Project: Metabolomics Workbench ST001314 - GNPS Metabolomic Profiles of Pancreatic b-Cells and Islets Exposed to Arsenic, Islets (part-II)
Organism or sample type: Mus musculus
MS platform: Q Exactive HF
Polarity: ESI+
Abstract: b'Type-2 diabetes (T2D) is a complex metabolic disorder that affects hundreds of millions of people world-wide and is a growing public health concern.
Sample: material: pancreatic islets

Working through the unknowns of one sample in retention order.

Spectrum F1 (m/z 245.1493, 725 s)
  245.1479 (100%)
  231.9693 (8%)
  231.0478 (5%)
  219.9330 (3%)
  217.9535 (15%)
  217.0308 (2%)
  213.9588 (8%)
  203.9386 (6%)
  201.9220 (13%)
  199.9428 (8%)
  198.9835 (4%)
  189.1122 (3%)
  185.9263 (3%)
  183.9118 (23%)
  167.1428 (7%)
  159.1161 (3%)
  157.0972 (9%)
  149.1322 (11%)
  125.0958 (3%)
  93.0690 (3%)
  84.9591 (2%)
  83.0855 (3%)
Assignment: Tentative composition C11H21N2O4+. This spectrum alone may not be enough to confirm it.

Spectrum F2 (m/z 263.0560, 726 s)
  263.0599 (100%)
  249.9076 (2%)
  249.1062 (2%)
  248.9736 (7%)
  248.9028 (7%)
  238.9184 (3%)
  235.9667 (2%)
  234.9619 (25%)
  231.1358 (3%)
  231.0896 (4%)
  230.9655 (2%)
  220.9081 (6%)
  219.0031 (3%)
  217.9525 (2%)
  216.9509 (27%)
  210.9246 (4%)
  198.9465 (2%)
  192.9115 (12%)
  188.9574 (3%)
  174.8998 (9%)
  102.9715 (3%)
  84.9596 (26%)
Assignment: Likely inorganic or metal-containing ion. Estimated probability 0.80.

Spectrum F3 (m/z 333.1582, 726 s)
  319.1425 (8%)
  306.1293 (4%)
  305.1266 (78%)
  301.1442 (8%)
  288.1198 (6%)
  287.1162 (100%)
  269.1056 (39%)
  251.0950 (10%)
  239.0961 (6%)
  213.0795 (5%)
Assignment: Likely metal adduct ion. Estimated probability 0.53.
